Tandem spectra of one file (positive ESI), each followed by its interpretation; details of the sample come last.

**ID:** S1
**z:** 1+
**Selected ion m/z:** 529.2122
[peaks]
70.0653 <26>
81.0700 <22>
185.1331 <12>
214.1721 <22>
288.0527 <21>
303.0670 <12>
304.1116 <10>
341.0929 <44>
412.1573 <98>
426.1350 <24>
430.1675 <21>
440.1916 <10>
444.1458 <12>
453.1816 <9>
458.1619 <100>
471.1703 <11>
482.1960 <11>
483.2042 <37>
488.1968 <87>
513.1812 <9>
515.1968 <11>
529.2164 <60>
Formula candidates: C34H29N2O4+, score 0.85. If right, neutral C34H28N2O4, [M+H]+. If C34H29N2O4+: fragments: 515.1968 C33H27N2O4+, 513.1812 C33H25N2O4+, 471.1703 C31H23N2O3+, 453.1816 C28H25N2O4+, 341.0929 C21H13N2O3+, 304.1116 C23H14N+, 185.1331 C14H17+, 81.0700 C6H9+, 70.0653 C4H8N+. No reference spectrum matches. It comes off at 367 s.

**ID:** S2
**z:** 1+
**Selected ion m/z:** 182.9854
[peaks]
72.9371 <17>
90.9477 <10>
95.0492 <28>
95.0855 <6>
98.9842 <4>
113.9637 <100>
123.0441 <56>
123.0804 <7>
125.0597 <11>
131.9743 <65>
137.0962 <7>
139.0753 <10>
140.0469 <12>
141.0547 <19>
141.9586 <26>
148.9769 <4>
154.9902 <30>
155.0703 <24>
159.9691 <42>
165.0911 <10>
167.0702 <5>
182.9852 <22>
Likely iron adduct ion: FeC5H7N2O2+. Estimated probability 0.88. It comes off at 363 s.

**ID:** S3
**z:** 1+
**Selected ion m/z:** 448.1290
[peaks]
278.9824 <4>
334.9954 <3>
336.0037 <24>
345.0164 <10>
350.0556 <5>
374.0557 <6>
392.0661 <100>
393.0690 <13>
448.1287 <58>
Likely metal adduct ion. Estimated probability 0.50. It comes off at 361 s.

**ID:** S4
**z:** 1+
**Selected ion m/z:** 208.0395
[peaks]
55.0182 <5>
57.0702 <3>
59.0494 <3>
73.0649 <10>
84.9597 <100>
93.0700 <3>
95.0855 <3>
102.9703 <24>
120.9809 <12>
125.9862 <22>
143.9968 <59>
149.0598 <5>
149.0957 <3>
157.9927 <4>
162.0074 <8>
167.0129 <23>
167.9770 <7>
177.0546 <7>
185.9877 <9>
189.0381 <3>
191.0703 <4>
Likely calcium adduct ion: CaC7H10N3O2+. Estimated probability 0.63. It comes off at 364 s.

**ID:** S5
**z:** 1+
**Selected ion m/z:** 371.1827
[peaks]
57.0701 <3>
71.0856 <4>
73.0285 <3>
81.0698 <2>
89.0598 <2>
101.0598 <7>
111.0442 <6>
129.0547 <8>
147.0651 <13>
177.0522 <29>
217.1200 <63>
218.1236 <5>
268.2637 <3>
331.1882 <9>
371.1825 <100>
Likely formula C20H28O5 ([M+Na]+, ion C20H28NaO5+). Estimated probability 0.83. It comes off at 364 s.
Possible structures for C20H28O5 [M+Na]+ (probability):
- CC(=CC1CC(C)=CC(=O)O1)CCCC(C)(O)C1=CC(=O)C(C)(C)O1, p=0.44
- CC1CC2OC(=O)C3(C)CCCC(C)(C23)C12CC(=O)C1(CCOC1)O2, p=0.04
- something else, p=0.52
Annotated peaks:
- 57.0701 = C4H9+
- 71.0856 = C5H11+
- 73.0285 = C3H5O2+
- 101.0598 = C5H9O2+
- 111.0442 = C6H7O2+
- 129.0547 = C6H9O3+
- 147.0651 = C6H11O4+
- 177.0522 = C8H10NaO3+
- 217.1200 = C12H18NaO2+
- 371.1825 = precursor

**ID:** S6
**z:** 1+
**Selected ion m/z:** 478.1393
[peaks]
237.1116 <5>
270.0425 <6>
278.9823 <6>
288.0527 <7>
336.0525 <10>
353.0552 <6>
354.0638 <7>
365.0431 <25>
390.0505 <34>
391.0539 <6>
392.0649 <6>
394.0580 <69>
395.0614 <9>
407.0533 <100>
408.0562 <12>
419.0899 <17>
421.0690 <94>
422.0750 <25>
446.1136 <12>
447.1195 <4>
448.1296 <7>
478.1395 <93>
Precursor loses CH4O to 446.1136. Formula candidates: C28H20N3O5+, score 0.48. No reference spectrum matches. It comes off at 352 s.

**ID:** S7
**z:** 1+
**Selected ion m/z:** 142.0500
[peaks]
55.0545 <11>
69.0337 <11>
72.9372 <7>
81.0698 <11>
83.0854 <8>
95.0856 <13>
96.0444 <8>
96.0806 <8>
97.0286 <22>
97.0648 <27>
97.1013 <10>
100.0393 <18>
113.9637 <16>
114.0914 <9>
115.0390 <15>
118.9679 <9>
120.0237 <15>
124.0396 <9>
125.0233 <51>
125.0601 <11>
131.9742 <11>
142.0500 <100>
Ion formula C6H8NO3+; adduct and structure open. This scan alone may not settle the call. It comes off at 364 s.

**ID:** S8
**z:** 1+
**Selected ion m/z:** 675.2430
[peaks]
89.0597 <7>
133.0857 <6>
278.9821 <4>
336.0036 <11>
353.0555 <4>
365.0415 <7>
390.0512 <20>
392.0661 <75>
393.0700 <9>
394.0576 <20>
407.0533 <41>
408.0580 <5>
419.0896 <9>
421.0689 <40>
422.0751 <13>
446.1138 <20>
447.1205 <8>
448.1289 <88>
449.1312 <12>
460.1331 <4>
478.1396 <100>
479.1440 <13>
Fragments with one fitting formula: 133.0857 C6H13O3+, 89.0597 C4H9O2+. No confident formula. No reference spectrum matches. It comes off at 367 s.

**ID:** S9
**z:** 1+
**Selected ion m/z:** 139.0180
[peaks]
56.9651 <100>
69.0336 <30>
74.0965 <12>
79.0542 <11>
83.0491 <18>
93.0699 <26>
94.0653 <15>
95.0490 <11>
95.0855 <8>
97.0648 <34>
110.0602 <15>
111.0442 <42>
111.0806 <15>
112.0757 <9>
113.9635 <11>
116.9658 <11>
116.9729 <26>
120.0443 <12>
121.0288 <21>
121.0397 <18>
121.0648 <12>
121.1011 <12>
Likely calcium adduct ion: CaC4H7N2O+. This scan alone may not settle the call. Estimated probability 0.77. It comes off at 368 s.

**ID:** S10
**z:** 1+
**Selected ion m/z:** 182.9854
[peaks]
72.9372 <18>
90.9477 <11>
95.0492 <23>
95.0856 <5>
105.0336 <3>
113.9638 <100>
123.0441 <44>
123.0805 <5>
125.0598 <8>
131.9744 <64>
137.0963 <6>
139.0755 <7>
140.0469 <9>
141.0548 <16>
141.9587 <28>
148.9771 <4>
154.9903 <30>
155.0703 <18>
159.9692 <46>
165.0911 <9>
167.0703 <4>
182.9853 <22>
Likely iron adduct ion: FeC5H7N2O2+. Estimated probability 0.88. It comes off at 353 s.

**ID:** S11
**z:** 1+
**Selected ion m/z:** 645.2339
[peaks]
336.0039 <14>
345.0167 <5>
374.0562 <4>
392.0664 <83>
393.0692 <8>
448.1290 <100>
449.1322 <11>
Ion formula probably C33H39O13+. The selected precursor is its M+2 isotope peak. It comes off at 355 s.

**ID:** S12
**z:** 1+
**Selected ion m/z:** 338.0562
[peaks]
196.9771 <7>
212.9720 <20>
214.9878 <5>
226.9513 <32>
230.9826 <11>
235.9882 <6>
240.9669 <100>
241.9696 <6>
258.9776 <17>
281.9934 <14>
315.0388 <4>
Likely inorganic or metal-containing ion. Estimated probability 0.80. It comes off at 357 s.

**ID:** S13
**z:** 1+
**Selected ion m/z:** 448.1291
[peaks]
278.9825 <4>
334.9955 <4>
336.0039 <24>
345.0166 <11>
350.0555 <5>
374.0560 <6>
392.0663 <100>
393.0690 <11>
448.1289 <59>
Likely metal adduct ion. Estimated probability 0.50. It comes off at 350 s.

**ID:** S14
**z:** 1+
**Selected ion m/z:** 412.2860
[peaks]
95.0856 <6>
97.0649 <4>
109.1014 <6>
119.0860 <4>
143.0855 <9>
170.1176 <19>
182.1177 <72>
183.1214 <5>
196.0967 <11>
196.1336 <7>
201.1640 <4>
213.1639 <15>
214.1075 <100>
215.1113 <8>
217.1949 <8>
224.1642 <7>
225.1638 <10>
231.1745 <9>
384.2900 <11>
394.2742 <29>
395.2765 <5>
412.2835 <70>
Ion formula C26H38NO3+; adduct and structure open. Class: Prenol lipids. Estimated probability 0.99. It comes off at 367 s.
Annotated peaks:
- 95.0856 = C7H11+
- 97.0649 = C6H9O+
- 109.1014 = C8H13+
- 119.0860 = C9H11+
- 143.0855 = C11H11+
- 170.1176 = C9H16NO2+
- 182.1177 = C10H16NO2+
- 196.0967 = C10H14NO3+
- 196.1336 = C11H18NO2+
- 201.1640 = C15H21+
- 213.1639 = C16H21+
- 217.1949 = C16H25+
- 224.1642 = C13H22NO2+
- 225.1638 = C17H21+
- 231.1745 = C16H23O+
- 384.2900 = C25H38NO2+ (loss of CO)
- 394.2742 = C26H36NO2+ (loss of H2O)
- 412.2835 = precursor

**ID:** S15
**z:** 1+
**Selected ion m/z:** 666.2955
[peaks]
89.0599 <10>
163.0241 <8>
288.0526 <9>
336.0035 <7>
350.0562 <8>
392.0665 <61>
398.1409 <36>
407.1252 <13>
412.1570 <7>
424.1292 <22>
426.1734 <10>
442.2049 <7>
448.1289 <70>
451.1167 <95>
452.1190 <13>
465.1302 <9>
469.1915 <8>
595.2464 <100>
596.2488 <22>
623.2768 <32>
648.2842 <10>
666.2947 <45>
Fragments with one fitting formula: 89.0599 C4H9O2+. No confident formula. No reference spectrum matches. It comes off at 366 s.

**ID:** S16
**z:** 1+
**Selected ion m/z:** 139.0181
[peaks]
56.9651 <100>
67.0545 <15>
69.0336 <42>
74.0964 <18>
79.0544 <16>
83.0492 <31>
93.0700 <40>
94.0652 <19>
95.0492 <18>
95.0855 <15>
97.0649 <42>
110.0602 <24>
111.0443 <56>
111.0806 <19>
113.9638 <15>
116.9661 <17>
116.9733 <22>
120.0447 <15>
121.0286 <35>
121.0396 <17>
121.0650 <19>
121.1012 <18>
No confident formula. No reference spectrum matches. It comes off at 356 s.

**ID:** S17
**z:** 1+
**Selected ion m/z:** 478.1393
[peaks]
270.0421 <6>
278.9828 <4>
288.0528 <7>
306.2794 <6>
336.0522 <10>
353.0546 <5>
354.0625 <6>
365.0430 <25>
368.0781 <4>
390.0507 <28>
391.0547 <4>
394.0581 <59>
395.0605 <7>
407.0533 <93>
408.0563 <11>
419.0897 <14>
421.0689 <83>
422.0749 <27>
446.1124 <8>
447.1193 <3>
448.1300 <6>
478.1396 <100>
Formula candidates: C28H20N3O5+, score 0.27. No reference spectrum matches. It comes off at 363 s.

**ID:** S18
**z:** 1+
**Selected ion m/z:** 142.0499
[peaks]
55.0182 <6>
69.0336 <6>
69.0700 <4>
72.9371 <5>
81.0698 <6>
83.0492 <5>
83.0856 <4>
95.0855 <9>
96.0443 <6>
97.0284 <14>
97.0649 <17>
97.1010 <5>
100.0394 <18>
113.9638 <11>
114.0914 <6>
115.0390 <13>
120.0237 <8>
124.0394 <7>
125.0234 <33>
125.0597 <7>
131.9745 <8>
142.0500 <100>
Ion formula C6H8NO3+; adduct and structure open. This scan alone may not settle the call. Estimated probability 0.90. It comes off at 353 s.
Annotated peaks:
- 55.0182 = C3H3O+ (loss of C3H5NO2)
- 69.0336 = C4H5O+ (loss of C2H3NO2)
- 83.0492 = C5H7O+ (loss of CHNO2)
- 96.0443 = C5H6NO+ (loss of CH2O2)
- 97.0284 = C5H5O2+ (loss of CH3NO)
- 100.0394 = C4H6NO2+ (loss of C2H2O)
- 115.0390 = C5H7O3+ (loss of HCN)
- 124.0394 = C6H6NO2+ (loss of H2O)
- 125.0234 = C6H5O3+ (loss of NH3)
- 142.0500 = precursor

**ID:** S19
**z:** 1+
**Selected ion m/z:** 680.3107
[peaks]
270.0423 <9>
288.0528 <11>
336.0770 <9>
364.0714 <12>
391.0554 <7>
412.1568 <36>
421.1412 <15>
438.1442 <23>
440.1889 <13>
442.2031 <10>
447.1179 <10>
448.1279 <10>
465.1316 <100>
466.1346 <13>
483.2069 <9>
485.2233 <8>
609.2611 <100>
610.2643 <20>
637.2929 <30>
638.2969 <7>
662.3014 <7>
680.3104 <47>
No confident formula. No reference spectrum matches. It comes off at 360 s.

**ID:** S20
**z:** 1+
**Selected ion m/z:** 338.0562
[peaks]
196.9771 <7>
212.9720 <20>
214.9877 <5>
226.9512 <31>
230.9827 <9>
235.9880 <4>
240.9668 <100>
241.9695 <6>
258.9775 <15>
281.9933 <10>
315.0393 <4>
Likely inorganic or metal-containing ion. Estimated probability 0.80. It comes off at 347 s.

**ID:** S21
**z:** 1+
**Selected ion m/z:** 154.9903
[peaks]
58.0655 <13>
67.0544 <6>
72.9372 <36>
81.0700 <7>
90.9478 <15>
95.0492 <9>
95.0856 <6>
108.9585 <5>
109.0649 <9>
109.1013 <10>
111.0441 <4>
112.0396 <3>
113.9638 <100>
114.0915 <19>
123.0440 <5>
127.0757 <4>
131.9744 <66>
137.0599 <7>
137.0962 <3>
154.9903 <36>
Likely iron adduct ion: FeC4H7N2O+. Estimated probability 0.93. It comes off at 351 s.

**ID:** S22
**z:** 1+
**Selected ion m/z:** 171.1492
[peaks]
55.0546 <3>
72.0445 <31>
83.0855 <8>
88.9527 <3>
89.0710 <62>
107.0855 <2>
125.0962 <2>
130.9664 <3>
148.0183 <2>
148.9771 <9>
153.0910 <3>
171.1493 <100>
[M+H]+ of C9H18N2O; best candidate, uncertain: 3-Cyclohexyl-1,1-dimethylurea, CN(C)C(=O)NC1CCCCC1. Estimated probability 0.63. It comes off at 351 s.
Possible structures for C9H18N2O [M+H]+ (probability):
- 3-Cyclohexyl-1,1-dimethylurea, CN(C)C(=O)NC1CCCCC1, p=0.63
- something else, p=0.37
Annotated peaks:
- 55.0546 = C4H7+
- 72.0445 = C3H6NO+ (loss of C6H13N)
- 83.0855 = C6H11+ (loss of C3H8N2O)
- 89.0710 = C3H9N2O+ (loss of C6H10)
- 171.1493 = precursor

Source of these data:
MS platform: Q Exactive
Preparation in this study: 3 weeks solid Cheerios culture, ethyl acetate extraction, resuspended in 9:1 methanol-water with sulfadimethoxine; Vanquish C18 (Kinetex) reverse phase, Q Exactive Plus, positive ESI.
Material: altertoxin II
Run type: standard
Extract: ethyl acetate
Method: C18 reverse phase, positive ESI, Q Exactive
Study: Chemical and Genetic Fungal Diversity
Accession: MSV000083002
